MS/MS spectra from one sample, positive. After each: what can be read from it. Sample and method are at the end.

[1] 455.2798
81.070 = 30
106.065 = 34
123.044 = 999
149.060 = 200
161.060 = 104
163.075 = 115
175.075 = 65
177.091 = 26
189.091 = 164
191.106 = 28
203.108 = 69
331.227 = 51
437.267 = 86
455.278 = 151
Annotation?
Ion C28H39O5+, likely [M+H]+ of C28H38O5; structure open. Estimated probability 0.88. It comes off at 690 s.
Structure candidates for C28H38O5 [M+H]+, most likely first: O=C(CCCC=CCCCCCCCCCc1cc(O)cc(O)c1)Cc1cc(O)cc(O)c1 (in silico), p=0.08 | COc1cc(O)cc(C(=O)CCCCCCCCC=CCCCCc2cc(O)cc(O)c2)c1 (in silico), p=0.05 | none of these, p=0.87
Peak assignments: m/z 455.278 C28H39O5+ precursor | m/z 437.267 C28H37O4+ (loss of H2O) | m/z 331.227 C21H31O3+ | m/z 203.108 C13H15O2+ | m/z 189.091 C12H13O2+ | m/z 175.075 C11H11O2+ | m/z 163.075 C10H11O2+ | m/z 161.060 C10H9O2+ | m/z 149.060 C9H9O2+ | m/z 123.044 C7H7O2+

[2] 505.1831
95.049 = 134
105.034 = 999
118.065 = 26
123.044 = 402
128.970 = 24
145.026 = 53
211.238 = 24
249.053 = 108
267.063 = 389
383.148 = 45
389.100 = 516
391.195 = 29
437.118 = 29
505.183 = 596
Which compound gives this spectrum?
Ion C27H30NaO8+, likely [M+Na]+ of C27H30O8; structure open. Estimated probability 0.70. It comes off at 727 s.
Structure candidates for C27H30O8 [M+Na]+, most likely first: CCCCCC(=O)OC1C(COC(=O)c2ccccc2)=CC(O)C(O)C1OC(=O)c1ccccc1 (in silico), p=0.05 | CCCCCC(=O)OC1C=C(COC(=O)c2ccccc2)C(O)C(OC(=O)c2ccccc2)C1O (in silico), p=0.04 | CCCCCC(=O)OC1C=CC(OC(=O)c2ccccc2)C(O)C1(O)COC(=O)c1ccccc1 (in silico), p=0.04 | none of these, p=0.87
Peak assignments: m/z 505.183 C27H30NaO8+ precursor | m/z 389.100 C21H18NaO6+ | m/z 267.063 C14H12NaO4+ | m/z 249.053 C14H10NaO3+ | m/z 145.026 C7H6NaO2+ | m/z 123.044 C7H7O2+ | m/z 105.034 C7H5O+ | m/z 95.049 C6H7O+

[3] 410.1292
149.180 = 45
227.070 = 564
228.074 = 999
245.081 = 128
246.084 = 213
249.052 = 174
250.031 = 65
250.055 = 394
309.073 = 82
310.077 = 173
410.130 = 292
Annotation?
Composition C21H22NaO7+; not identified further. The selected precursor is its M+1 isotope peak. It comes off at 654 s.

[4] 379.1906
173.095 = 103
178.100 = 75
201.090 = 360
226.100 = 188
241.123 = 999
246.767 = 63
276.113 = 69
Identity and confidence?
Tentative composition C24H27O4+. Estimated probability 0.78. It comes off at 755 s.
Peak assignments: m/z 241.123 C16H17O2+ | m/z 226.100 C15H14O2+• | m/z 201.090 C13H13O2+ | m/z 173.095 C12H13O+

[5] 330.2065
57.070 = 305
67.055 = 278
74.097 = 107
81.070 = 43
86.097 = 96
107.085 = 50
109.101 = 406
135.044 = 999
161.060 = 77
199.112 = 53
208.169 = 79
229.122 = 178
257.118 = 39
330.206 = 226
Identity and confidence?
[M+H]+ of C20H27NO3; a weak lead is Retrofractamide C, CC(C)CNC(=O)C=CCCCCC=Cc1ccc2c(c1)OCO2 or something close to it. Estimated probability 0.51. It comes off at 699 s.
Structure candidates for C20H27NO3 [M+H]+, most likely first: Retrofractamide C, CC(C)CNC(=O)C=CCCCCC=Cc1ccc2c(c1)OCO2, p=0.28 | CCC(C)NC(=O)C=CCCCCC=Cc1ccc2c(c1)OCO2 (in silico), p=0.06 | none of these, p=0.66
Peak assignments: m/z 330.206 C20H28NO3+ precursor | m/z 229.122 C15H17O2+ | m/z 208.169 C13H22NO+ | m/z 199.112 C14H15O+ | m/z 161.060 C10H9O2+ | m/z 135.044 C8H7O2+ | m/z 109.101 C8H13+ | m/z 107.085 C8H11+ | m/z 86.097 C5H12N+ | m/z 81.070 C6H9+ | m/z 74.097 C4H12N+ | m/z 67.055 C5H7+ | m/z 57.070 C4H9+

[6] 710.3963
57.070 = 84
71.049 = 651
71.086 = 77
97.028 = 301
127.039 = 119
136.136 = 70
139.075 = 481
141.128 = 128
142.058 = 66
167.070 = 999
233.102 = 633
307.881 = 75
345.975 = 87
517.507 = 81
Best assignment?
Ranked ion formulas (unconfirmed): C33H60NO15+ 0.77. If right, neutral C33H56O15, [M+NH4]+. If C33H60NO15+: fragment formulas: 233.102 C10H17O6+, 167.070 C9H11O3+, 141.128 C9H17O+, 139.075 C8H11O2+, 127.039 C6H7O3+, 97.028 C5H5O2+, 71.086 C5H11+, 71.049 C4H7O+, 57.070 C4H9+. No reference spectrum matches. It comes off at 809 s.

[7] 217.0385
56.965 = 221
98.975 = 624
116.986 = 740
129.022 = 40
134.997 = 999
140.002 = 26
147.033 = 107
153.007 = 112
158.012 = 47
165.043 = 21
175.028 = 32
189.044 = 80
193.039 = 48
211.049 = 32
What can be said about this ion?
Likely calcium adduct ion: CaC7H13O5+. Estimated probability 0.91. It comes off at 779 s.

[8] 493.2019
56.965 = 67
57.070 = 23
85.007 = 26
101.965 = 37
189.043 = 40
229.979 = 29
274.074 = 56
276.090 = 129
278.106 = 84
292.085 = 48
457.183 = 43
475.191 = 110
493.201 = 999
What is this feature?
Precursor loses H2O to 475.191. Fragments with one fitting formula: 57.070 C4H9+. No confident formula. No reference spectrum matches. It comes off at 683 s.

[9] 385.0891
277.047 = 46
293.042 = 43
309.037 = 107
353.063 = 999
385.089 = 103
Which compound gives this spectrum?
Likely Pestalotether D, COC(=O)c1cc(OC)cc(O)c1Oc1cc(C)cc(O)c1C(=O)OC or a close isomer (C18H18O8, [M+Na]+). Estimated probability 0.75. It comes off at 645 s.
Structure candidates for C18H18O8 [M+Na]+, most likely first: Pestalotether D, COC(=O)c1cc(OC)cc(O)c1Oc1cc(C)cc(O)c1C(=O)OC, p=0.35 | Pestalotether E, COC(=O)c1cc(OC)cc(Oc2cc(C)cc(O)c2C(=O)OC)c1O, p=0.12 | methyl asterrate, COC(=O)c1cc(O)cc(OC)c1Oc1cc(C)cc(O)c1C(=O)OC, p=0.11 | none of these, p=0.42
Peak assignments: m/z 385.089 C18H18NaO8+ precursor | m/z 353.063 C17H14NaO7+ (loss of CH4O) | m/z 309.037 C15H10NaO6+ (loss of C3H8O2) | m/z 293.042 C15H10NaO5+ (loss of C3H8O3) | m/z 277.047 C15H10NaO4+

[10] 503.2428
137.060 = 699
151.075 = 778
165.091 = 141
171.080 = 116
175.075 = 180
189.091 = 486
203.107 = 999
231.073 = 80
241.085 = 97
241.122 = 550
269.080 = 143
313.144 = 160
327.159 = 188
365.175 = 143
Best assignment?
Tentative composition C31H35O6+. Estimated probability 0.59. It comes off at 754 s.
Peak assignments: m/z 365.175 C23H25O4+ | m/z 327.159 C20H23O4+ | m/z 313.144 C19H21O4+ | m/z 269.080 C16H13O4+ | m/z 241.122 C16H17O2+ | m/z 241.085 C15H13O3+ | m/z 203.107 C13H15O2+ | m/z 189.091 C12H13O2+ | m/z 175.075 C11H11O2+ | m/z 171.080 C12H11O+ | m/z 165.091 C10H13O2+ | m/z 151.075 C9H11O2+ | m/z 137.060 C8H9O2+

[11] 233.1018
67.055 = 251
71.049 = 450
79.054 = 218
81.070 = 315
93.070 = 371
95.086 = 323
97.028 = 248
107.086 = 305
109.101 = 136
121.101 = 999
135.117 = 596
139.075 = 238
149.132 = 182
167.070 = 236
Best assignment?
Tentative composition C10H17O6+. Estimated probability 0.58. It comes off at 837 s.
Peak assignments: m/z 167.070 C9H11O3+ (loss of CH6O3) | m/z 139.075 C8H11O2+ (loss of C2H6O4) | m/z 121.101 C9H13+ | m/z 109.101 C8H13+ | m/z 107.086 C8H11+ | m/z 97.028 C5H5O2+ | m/z 95.086 C7H11+ | m/z 93.070 C7H9+ | m/z 81.070 C6H9+ | m/z 79.054 C6H7+ | m/z 71.049 C4H7O+ | m/z 67.055 C5H7+

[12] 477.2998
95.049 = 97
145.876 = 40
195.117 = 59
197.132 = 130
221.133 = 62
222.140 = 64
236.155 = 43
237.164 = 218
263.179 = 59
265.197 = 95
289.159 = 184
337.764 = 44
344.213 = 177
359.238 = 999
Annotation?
Ranked ion formulas (unconfirmed): C31H41O4+ 0.85; C23H45N2O6S+ 0.15. If right, neutral C31H40O4, [M+H]+. If C31H41O4+: main product ions: 359.238 C26H31O+, 289.159 C21H21O+, 263.179 C20H23+, 237.164 C18H21+, 221.133 C17H17+, 197.132 C15H17+, 195.117 C15H15+, 95.049 C6H7O+. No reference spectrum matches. It comes off at 781 s.

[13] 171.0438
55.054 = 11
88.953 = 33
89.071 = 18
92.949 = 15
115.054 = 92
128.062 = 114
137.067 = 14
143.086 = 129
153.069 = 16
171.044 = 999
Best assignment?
Composition C11H7O2+; not identified further. Possibly formed in the source. It comes off at 878 s.

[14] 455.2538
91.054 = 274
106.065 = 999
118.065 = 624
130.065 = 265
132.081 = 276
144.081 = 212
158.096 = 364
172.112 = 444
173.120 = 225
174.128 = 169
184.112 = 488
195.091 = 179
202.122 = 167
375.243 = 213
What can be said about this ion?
Ion C26H35N2O5+, likely [M+H]+ of C26H34N2O5; structure open. Estimated probability 0.85. It comes off at 680 s.
Structure candidates for C26H34N2O5 [M+H]+, most likely first: O=C(O)CCCCCCc1ccccc1N=[N+]([O-])c1ccccc1CCCCCCC(=O)O, p=0.29 | none of these, p=0.71
Peak assignments: m/z 375.243 C25H31N2O+ (loss of CH4O4) | m/z 202.122 C13H16NO+ | m/z 195.091 C13H11N2+ | m/z 184.112 C13H14N+ | m/z 174.128 C12H16N+ | m/z 173.120 C12H15N+• | m/z 172.112 C12H14N+ | m/z 158.096 C11H12N+ | m/z 144.081 C10H10N+ | m/z 132.081 C9H10N+ | m/z 130.065 C9H8N+ | m/z 118.065 C8H8N+ | m/z 106.065 C7H8N+ | m/z 91.054 C7H7+

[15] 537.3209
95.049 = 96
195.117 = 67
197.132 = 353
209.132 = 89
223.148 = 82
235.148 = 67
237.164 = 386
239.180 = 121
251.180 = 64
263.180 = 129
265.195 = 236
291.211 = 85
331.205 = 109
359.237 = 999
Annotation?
Tentative composition C33H45O6+. Estimated probability 0.81. It comes off at 780 s.
Peak assignments: m/z 359.237 C26H31O+ | m/z 331.205 C24H27O+ | m/z 291.211 C22H27+ | m/z 265.195 C20H25+ | m/z 263.180 C20H23+ | m/z 251.180 C19H23+ | m/z 239.180 C18H23+ | m/z 237.164 C18H21+ | m/z 235.148 C18H19+ | m/z 223.148 C17H19+ | m/z 209.132 C16H17+ | m/z 197.132 C15H17+ | m/z 195.117 C15H15+ | m/z 95.049 C6H7O+

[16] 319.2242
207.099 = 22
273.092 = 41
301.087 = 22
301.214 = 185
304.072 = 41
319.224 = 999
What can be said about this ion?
Ion C18H32NaO3+, likely [M+Na]+ of C18H32O3; structure open. Estimated probability 0.74. It comes off at 720 s.
Peak assignments: m/z 319.224 C18H32NaO3+ precursor | m/z 301.214 C18H30NaO2+ (loss of H2O) | m/z 207.099 C10H16NaO3+

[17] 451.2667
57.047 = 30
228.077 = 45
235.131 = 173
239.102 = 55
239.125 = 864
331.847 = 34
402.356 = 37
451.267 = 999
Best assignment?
Tentative composition C23H40NaO7+. Likely class: Carboxylic acids and derivatives. Estimated probability 0.72. It comes off at 657 s.
Peak assignments: m/z 451.267 C23H40NaO7+ precursor | m/z 239.125 C11H20NaO4+ | m/z 235.131 C12H20NaO3+

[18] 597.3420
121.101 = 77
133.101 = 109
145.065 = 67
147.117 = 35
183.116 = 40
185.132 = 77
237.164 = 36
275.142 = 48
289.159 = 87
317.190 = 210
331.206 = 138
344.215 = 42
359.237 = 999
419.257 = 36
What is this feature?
Fragments with one fitting formula: 133.101 C10H13+, 121.101 C9H13+. No confident formula. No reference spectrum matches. It comes off at 780 s.

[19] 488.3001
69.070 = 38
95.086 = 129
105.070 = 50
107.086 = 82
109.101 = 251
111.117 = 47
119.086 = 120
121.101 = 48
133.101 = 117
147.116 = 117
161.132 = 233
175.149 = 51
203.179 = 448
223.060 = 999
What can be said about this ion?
Ranked ion formulas (unconfirmed): C28H42NO6+ 0.82. If C28H42NO6+: fragments: 223.060 C11H11O5+, 203.179 C15H23+, 175.149 C13H19+, 161.132 C12H17+, 147.116 C11H15+, 133.101 C10H13+, 121.101 C9H13+, 119.086 C9H11+, 111.117 C8H15+, 109.101 C8H13+, 107.086 C8H11+, 105.070 C8H9+, 95.086 C7H11+. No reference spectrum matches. It comes off at 832 s.

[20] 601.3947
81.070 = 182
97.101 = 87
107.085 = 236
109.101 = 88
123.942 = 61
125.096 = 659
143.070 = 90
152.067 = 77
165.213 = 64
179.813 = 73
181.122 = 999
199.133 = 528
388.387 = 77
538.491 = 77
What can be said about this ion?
Tentative composition C32H57O10+. Estimated probability 0.60. It comes off at 790 s.
Peak assignments: m/z 199.133 C11H19O3+ | m/z 181.122 C11H17O2+ | m/z 143.070 C7H11O3+ | m/z 125.096 C8H13O+ | m/z 109.101 C8H13+ | m/z 107.085 C8H11+ | m/z 97.101 C7H13+ | m/z 81.070 C6H9+

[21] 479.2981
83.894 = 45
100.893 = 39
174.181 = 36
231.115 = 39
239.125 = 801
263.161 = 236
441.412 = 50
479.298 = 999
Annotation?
Ranked ion formulas (unconfirmed): C25H44NaO7+ 0.33. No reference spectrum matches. It comes off at 813 s.

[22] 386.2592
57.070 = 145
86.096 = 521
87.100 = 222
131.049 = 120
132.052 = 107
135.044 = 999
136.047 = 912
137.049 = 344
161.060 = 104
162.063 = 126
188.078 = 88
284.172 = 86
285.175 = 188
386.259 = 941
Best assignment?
Fragments with one fitting formula: 86.096 C5H12N+, 57.070 C4H9+. Often a marker: 86.096 (leucine or isoleucine immonium); isomers are possible. No confident formula. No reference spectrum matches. It comes off at 923 s.

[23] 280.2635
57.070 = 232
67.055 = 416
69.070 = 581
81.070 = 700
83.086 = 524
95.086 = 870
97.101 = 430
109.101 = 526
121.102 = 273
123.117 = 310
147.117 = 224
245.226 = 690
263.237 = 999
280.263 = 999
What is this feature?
Tentatively the lipid FA 18:2 amide (C18H33NO, [M+H]+). Estimated probability 0.66. It comes off at 924 s.
Peak assignments: m/z 280.263 C18H34NO+ precursor | m/z 263.237 C18H31O+ (loss of NH3) | m/z 245.226 C18H29+ (loss of H2O + NH3) | m/z 147.117 C11H15+ | m/z 123.117 C9H15+ | m/z 121.102 C9H13+ | m/z 109.101 C8H13+ | m/z 97.101 C7H13+ | m/z 95.086 C7H11+ | m/z 83.086 C6H11+ | m/z 81.070 C6H9+ | m/z 69.070 C5H9+ | m/z 67.055 C5H7+ | m/z 57.070 C4H9+

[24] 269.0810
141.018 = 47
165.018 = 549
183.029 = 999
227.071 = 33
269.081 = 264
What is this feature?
Tentative composition C16H13O4+. Much of the strong signal is not assigned to this ion. It comes off at 751 s.

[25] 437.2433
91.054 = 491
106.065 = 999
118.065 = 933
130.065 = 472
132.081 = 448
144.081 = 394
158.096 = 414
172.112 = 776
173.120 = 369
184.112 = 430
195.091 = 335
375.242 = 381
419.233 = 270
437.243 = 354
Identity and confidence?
Ion C26H33N2O4+, likely [M+H]+ of C26H32N2O4; structure open. Estimated probability 0.82. It comes off at 683 s.
Structure candidates for C26H34N2O5 [M+H-H2O]+, most likely first: O=C(O)CCCCCCc1ccccc1N=[N+]([O-])c1ccccc1CCCCCCC(=O)O, p=0.10 | none of these, p=0.90
Peak assignments: m/z 437.243 C26H33N2O4+ precursor | m/z 419.233 C26H31N2O3+ (loss of H2O) | m/z 375.242 C25H31N2O+ (loss of CH2O3) | m/z 195.091 C13H11N2+ | m/z 184.112 C13H14N+ | m/z 173.120 C12H15N+• | m/z 172.112 C12H14N+ | m/z 158.096 C11H12N+ | m/z 144.081 C10H10N+ | m/z 132.081 C9H10N+ | m/z 130.065 C9H8N+ | m/z 118.065 C8H8N+ | m/z 106.065 C7H8N+ | m/z 91.054 C7H7+

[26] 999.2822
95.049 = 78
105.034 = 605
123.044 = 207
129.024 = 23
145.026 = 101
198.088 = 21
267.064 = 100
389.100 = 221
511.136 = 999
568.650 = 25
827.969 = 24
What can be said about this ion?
Ion C56H48NaO16+, likely [2M+Na]+ of C28H24O8; structure open. Another ion of the same compound would help confirm this. Estimated probability 0.90. It comes off at 719 s.
Peak assignments: m/z 511.136 C28H24NaO8+ | m/z 389.100 C21H18NaO6+ | m/z 267.064 C14H12NaO4+ | m/z 145.026 C7H6NaO2+ | m/z 123.044 C7H7O2+ | m/z 105.034 C7H5O+ | m/z 95.049 C6H7O+

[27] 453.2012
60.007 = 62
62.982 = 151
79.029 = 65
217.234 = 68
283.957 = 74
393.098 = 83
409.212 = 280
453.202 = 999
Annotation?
Precursor loses CO2 to 409.212. Fragments with one fitting formula: 79.029 C4H3N2+. No confident formula. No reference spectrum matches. It comes off at 1008 s.

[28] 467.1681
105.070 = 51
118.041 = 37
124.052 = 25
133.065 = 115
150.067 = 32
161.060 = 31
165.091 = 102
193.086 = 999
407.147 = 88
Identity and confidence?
Tentatively C=CCc1cc(OC)c(OC(C)C(OC(C)=O)c2cc(OC)c3c(c2)OCO3)c(OC)c1 (C24H28O8, [M+Na]+). Estimated probability 0.62. It comes off at 756 s.
Structure candidates for C24H28O8 [M+Na]+, most likely first: C=CCc1cc(OC)c(OC(C)C(OC(C)=O)c2cc(OC)c3c(c2)OCO3)c(OC)c1, p=0.62 | none of these, p=0.38
Peak assignments: m/z 407.147 C22H24NaO6+ (loss of C2H4O2) | m/z 193.086 C11H13O3+ | m/z 165.091 C10H13O2+ | m/z 133.065 C9H9O+ | m/z 105.070 C8H9+

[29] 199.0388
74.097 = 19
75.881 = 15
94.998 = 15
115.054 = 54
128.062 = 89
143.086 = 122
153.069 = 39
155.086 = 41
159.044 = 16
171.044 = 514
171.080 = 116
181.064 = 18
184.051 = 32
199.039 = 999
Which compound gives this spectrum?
Tentative composition C12H7O3+. Estimated probability 0.60. It comes off at 877 s.
Structure candidates for C12H6O3 [M+H]+, most likely first: Naphtho[1,2-b]furan-4,5-dione, O=C1C(=O)c2ccoc2-c2ccccc21, p=0.07 | dibenzofuran-1,2-dione, O=C1C=Cc2oc3ccccc3c2C1=O, p=0.06 | benzo[e][1]benzofuran-4,5-dione, O=C1C(=O)c2occc2-c2ccccc21, p=0.05 | 1,8-Naphthalic anhydride, O=C1OC(=O)c2cccc3cccc1c23, p=0.04 | benzo[f][1]benzofuran-2,3-dione, O=C1Oc2cc3ccccc3cc2C1=O, p=0.03 | none of these, p=0.75
Peak assignments: m/z 199.039 C12H7O3+ precursor | m/z 171.044 C11H7O2+ (loss of CO) | m/z 115.054 C9H7+ (loss of C3O3)

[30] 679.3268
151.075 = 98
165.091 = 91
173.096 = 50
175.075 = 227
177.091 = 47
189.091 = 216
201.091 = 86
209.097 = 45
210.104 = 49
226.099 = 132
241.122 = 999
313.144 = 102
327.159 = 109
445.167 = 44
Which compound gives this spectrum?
Ranked ion formulas (unconfirmed): C42H47O8+ 0.53. If right, neutral C42H46O8, [M+H]+. If C42H47O8+: fragments: 327.159 C20H23O4+, 313.144 C19H21O4+, 241.122 C16H17O2+, 209.097 C15H13O+, 201.091 C13H13O2+, 189.091 C12H13O2+, 177.091 C11H13O2+, 175.075 C11H11O2+, 173.096 C12H13O+, 165.091 C10H13O2+, 151.075 C9H11O2+. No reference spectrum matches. It comes off at 753 s.

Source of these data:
Acquired on: Q Exactive
Study design: A library of natural product samples arranged in multi-well plates was profiled by LC-MS/MS in positive mode on a Q Exactive for GNPS spectral library building. No treatment comparison is designed.
Preparation in this study: Natural product library plates analysed by LC-MS/MS, Q Exactive, positive ionisation mode.
Sample metadata: material: natural product library plate; method: Q Exactive, positive mode
Title: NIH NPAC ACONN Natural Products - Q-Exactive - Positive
Keywords: Natural Products
